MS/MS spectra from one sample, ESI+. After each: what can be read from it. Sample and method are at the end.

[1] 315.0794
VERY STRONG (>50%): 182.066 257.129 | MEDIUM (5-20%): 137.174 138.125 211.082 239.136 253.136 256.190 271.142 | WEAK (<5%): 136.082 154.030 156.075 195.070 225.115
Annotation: Ion formula probably C10H16N2NaO8+. A better scan would help confirm this. Some main peaks are unassigned, so the spectrum may be mixed. tR 3.5 min.

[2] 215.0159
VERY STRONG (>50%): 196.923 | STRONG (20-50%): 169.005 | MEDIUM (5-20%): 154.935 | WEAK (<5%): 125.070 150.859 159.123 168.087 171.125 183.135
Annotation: Ion formula probably C6H8NaO7+. A better scan would help confirm this. Some main peaks are unassigned, so the spectrum may be mixed. tR 3.6 min.

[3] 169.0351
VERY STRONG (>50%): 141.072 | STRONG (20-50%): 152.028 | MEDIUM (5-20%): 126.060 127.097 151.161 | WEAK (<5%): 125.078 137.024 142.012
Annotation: Composition C5H5N4O3+; not identified further. A better scan would help confirm this. Some main peaks are unassigned, so the spectrum may be mixed. tR 3.5 min.

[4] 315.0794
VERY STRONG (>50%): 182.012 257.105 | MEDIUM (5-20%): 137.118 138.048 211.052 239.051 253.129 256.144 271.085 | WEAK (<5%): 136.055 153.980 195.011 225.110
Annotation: Composition C10H16N2NaO8+; not identified further. A better scan would help confirm this. Some main peaks are unassigned, so the spectrum may be mixed. tR 3.6 min.

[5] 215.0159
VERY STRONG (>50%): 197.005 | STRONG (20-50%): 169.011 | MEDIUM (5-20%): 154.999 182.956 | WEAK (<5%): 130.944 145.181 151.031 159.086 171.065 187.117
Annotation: [M+Na]+ of C6H8O7; a weak lead is Citric acid, O=C(O)CC(O)(CC(=O)O)C(=O)O or something close to it. A better scan would help confirm this. tR 3.6 min.
Ranked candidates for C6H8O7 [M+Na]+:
- Citric acid, O=C(O)CC(O)(CC(=O)O)C(=O)O, p=0.39
- none of these, p=0.61
Assigned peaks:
- 197.005: C6H6NaO6+
- 169.011: C5H6NaO5+

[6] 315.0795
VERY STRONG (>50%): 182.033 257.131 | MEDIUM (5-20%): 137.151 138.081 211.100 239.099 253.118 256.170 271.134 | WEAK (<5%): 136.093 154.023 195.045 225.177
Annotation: Ion formula probably C10H16N2NaO8+. A better scan would help confirm this. Some main peaks are unassigned, so the spectrum may be mixed. tR 3.6 min.

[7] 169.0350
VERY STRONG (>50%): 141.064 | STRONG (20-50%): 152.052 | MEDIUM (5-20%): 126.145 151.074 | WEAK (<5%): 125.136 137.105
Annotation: Ion formula probably C5H5N4O3+. A better scan would help confirm this. Some main peaks are unassigned, so the spectrum may be mixed. tR 3.5 min.

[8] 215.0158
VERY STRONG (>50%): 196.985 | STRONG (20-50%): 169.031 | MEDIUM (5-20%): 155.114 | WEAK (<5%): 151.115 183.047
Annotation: Ion formula probably C6H8NaO7+. A better scan would help confirm this. Some main peaks are unassigned, so the spectrum may be mixed. tR 3.6 min.

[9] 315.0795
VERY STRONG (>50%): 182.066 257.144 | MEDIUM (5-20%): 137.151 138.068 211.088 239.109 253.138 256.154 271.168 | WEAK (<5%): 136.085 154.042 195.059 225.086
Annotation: Ion formula probably C10H16N2NaO8+. A better scan would help confirm this. Some main peaks are unassigned, so the spectrum may be mixed. tR 3.6 min.

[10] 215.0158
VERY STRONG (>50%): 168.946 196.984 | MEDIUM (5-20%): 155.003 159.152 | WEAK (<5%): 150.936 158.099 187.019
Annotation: Ion formula probably C6H8NaO7+. A better scan would help confirm this. Some main peaks are unassigned, so the spectrum may be mixed. tR 3.6 min.

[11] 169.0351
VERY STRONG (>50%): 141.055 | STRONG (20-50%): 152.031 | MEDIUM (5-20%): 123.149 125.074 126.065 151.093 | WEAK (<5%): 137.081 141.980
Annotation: Ion formula probably C5H5N4O3+. A better scan would help confirm this. Some main peaks are unassigned, so the spectrum may be mixed. tR 3.5 min.

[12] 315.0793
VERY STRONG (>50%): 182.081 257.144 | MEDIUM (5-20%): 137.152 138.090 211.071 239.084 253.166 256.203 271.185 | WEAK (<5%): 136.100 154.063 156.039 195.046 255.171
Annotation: Composition C10H16N2NaO8+; not identified further. A better scan would help confirm this. Some main peaks are unassigned, so the spectrum may be mixed. tR 3.6 min.

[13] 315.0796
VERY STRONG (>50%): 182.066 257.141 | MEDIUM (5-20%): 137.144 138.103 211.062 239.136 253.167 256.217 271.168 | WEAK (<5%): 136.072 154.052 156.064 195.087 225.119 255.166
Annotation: Ion formula probably C10H16N2NaO8+. A better scan would help confirm this. Some main peaks are unassigned, so the spectrum may be mixed. tR 3.6 min.

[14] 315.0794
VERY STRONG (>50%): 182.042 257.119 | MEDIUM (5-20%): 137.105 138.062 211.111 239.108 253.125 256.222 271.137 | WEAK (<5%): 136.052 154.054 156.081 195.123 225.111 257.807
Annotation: Ion formula probably C10H16N2NaO8+. A better scan would help confirm this. Some main peaks are unassigned, so the spectrum may be mixed. tR 3.6 min.

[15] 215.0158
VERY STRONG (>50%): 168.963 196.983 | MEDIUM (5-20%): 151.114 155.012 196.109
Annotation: Ion formula probably C6H8NaO7+. A better scan would help confirm this. Some main peaks are unassigned, so the spectrum may be mixed. tR 3.5 min.

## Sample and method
Organism or sample type: Homo sapiens
MS platform: LTQ Orbitrap Velos (Thermo Scientific)
Material: maternal plasma
Title: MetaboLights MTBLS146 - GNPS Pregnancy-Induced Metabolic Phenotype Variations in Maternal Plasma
